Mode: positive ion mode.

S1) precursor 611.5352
0-8% | 50.0469 / 83.0857 / 91.8889 / 111.8651 / 116.0901 / 141.0668 [C6H9N2O2+] / 220.9495 / 352.3041 / 365.3139 / 372.9667 / 507.8768 / 529.1398 / 560.0188 / 597.1496
8-33% | 116.0708 [C5H10NO2+] / 351.3011 [C21H39N2O2+]
33-100% | 70.0654 [C4H8N+] / 115.0867 [C5H11N2O+]
Annotation: Tentatively NAOrn 15:0/16:0, CCCCCCCCCCCCCCC(=O)OC(CCCCCCCC)CCCCCCC(=O)NC(CCCN)C(=O)O or a related isomer (C36H70N2O5, [M+H]+). Likely class: Carboxylic acids and derivatives. Observed at 7.0 min.

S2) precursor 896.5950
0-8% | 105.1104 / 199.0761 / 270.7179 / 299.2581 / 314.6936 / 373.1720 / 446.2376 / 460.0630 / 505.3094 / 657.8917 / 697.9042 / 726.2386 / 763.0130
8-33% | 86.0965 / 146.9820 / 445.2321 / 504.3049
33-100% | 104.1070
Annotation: Low-mass fragments fit 104.1070 C5H14NO+, 86.0965 C5H12N+. Often a marker: 104.1070 (choline); isomers are possible. Observed at 4.9 min.

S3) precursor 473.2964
0-8% | 87.0998 / 91.8887 / 116.0713 / 129.1025 [C6H13N2O+] / 143.1183 [C7H15N2O+] / 213.8791 / 217.1335 [C13H17N2O+] / 245.1862 [C12H25N2O3+] / 301.1536 / 430.3971
8-33% | 72.0811 [C4H10N+] / 104.0529 / 120.0810 [C8H10N+] / 159.0917 [C10H11N2+] / 201.1239 [C9H17N2O3+] / 229.1184 [C10H17N2O4+]
33-100% | 70.0654 [C4H8N+] / 86.0965 [C5H12N+]
Annotation: Ion formula probably C22H41N4O7+. Another ion of the same compound would help confirm this. Observed at 3.1 min.

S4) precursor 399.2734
0-8% | 62.9826 / 67.9032 / 71.0858 [C5H11+] / 71.8937 / 80.9479 / 252.9562 / 265.2523 [C18H33O+] / 329.0132 / 331.7946 / 335.3520 / 349.0949
8-33% | 154.0580 / 171.0652 [C8H11O4+] / 184.8890 / 227.1278 [C12H19O4+]
33-100% | 153.0547 [C8H9O3+]
Annotation: Ion formula probably C22H39O6+. Another ion of the same compound would help confirm this. Observed at 6.7 min.

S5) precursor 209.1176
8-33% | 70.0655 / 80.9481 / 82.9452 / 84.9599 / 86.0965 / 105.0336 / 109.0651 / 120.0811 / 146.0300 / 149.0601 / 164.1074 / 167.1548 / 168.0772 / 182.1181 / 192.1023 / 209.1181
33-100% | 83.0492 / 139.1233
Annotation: Low-mass fragments fit 164.1074 C10H14NO+, 139.1233 C8H15N2+, 109.0651 C7H9O+, 86.0965 C5H12N+, 83.0492 C5H7O+, 70.0655 C4H8N+. Often a marker: 70.0655 (proline immonium); isomers are possible. Observed at 3.5 min.

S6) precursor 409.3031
0-8% | 59.9115 / 61.0393 / 71.0681 / 74.0520 / 138.0724 / 148.0889 / 203.8506 / 261.0586 / 303.1529 / 346.7673
8-33% | 80.9479 / 90.9766 / 391.2925 [C21H40N2NaO3+]
33-100% | 137.0688 [C5H10N2NaO+] / 409.3031 [precursor]
Annotation: Tentatively 3-hydroxyhexadecanoyl ornithine, CCCCCCCCCCCCCC(O)CC(=O)NC(CCCN)C(=O)O or a related isomer (C21H42N2O4, [M+Na]+). Likely class: Carboxylic acids and derivatives. Another ion of the same compound would help confirm this. Observed at 4.5 min.

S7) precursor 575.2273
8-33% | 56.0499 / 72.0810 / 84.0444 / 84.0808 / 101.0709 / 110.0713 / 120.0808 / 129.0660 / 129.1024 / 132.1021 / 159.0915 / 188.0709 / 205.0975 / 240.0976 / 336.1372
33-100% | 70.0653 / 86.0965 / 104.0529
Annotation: Low-mass fragments fit 159.0915 C10H11N2+, 132.1021 C6H14NO2+, 129.1024 C6H13N2O+, 129.0660 C5H9N2O2+, 120.0808 C8H10N+, 110.0713 C5H8N3+, 101.0709 C4H9N2O+, 86.0965 C5H12N+, 84.0808 C5H10N+, 84.0444 C4H6NO+, 72.0810 C4H10N+, 70.0653 C4H8N+, 56.0499 C3H6N+. Often a marker: 159.0915 (tryptophan immonium), 120.0808 (phenylalanine immonium), 86.0965 (leucine or isoleucine immonium); isomers are possible. Observed at 3.0 min.

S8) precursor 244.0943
0-8% | 87.0999 / 91.8905 / 98.0601 [C5H8NO+] / 120.0809 [C8H10N+] / 134.8483 / 141.1026 / 169.1335 / 173.0907 / 188.0688 [C9H11NNaO2+] / 193.1229 / 200.0814 / 217.0804
8-33% | 70.0654 [C4H8N+] / 86.0965 [C5H12N+] / 172.0869 [C10H13NaO+•] / 197.1288 / 216.0766 [C11H13NaO3+•]
33-100% | 244.0941 [precursor]
Annotation: Ion formula probably C12H15NNaO3+. Observed at 3.0 min.

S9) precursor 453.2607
0-8% | 97.1014 [C7H13+] / 111.1170 [C8H15+] / 123.1169 [C9H15+] / 282.2795
8-33% | 57.0703 [C4H9+] / 62.0604 / 69.0702 [C5H9+] / 71.0858 [C5H11+] / 81.0700 [C6H9+] / 83.0858 [C6H11+] / 85.1013 [C6H13+] / 95.0855 [C7H11+] / 98.9841 [H4O4P+] / 109.1013 [C8H13+] / 300.2616
33-100% | 155.0104 [C3H8O5P+] / 299.2579 [C18H35O3+] / 313.2735 [C19H37O3+]
Annotation: A weak lead: LPG 15:0, C21H43O9P, [M+H-H2O]+. Another ion of the same compound would help confirm this. Observed at 5.2 min.

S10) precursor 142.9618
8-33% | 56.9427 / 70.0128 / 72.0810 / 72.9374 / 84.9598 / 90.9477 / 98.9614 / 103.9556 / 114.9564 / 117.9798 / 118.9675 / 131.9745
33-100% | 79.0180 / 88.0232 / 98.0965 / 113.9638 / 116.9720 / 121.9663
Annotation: Reads as inorganic or metal-containing ion. Observed at 8.4 min.

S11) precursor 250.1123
0-8% | 51.9139 / 54.9103 / 59.0497 / 80.9482 / 86.0967 [C5H12N+] / 90.9767
8-33% | 69.0703 [C5H9+] / 194.0505 [C7H8N5S+]
33-100% | 182.0499 [C6H8N5S+] / 250.1123 [precursor]
Annotation: Tentatively N-(3-methylbut-2-enyl)-2-methylsulfanyl-7H-purin-6-amine, CSc1nc(NCC=C(C)C)c2[nH]cnc2n1 (C11H15N5S, [M+H]+). Observed at 3.7 min.
Possible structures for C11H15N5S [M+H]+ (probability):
N-(3-methylbut-2-enyl)-2-methylsulfanyl-7H-purin-6-amine, CSc1nc(NCC=C(C)C)c2[nH]cnc2n1, p=0.60
something else, p=0.40

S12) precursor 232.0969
0-8% | 72.0811 / 156.0901 / 163.1118 / 164.9206 / 192.8507 / 208.9557
8-33% | 57.0340 [C3H5O+] / 86.0965 / 96.9218 / 118.0654 [C8H8N+] / 130.0654 [C9H8N+] / 151.0326 / 158.0602 [C10H8NO+] / 164.9302 / 177.0742
33-100% | 176.0708 [C10H10NO2+]
Annotation: Ion formula probably C13H14NO3+. Observed at 3.7 min.

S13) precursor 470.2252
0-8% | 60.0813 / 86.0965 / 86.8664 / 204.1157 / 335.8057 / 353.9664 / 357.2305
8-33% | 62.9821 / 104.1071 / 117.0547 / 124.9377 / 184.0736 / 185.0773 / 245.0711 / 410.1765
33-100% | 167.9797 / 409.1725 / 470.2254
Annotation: Low-mass fragments fit 117.0547 C5H9O3+, 104.1071 C5H14NO+, 86.0965 C5H12N+, 60.0813 C3H10N+. Often a marker: 104.1071 (choline); isomers are possible. Observed at 4.7 min.

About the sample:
Species: Akkermansia muciniphila
Instrument: Q Exactive
Preparation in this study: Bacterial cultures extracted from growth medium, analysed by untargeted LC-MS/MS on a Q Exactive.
This injection: treatment: bile acids added; time: 72 h; strain: G000020225 | Akkermansia muciniphila ATCC BAA-835; material: bacterial culture
Project: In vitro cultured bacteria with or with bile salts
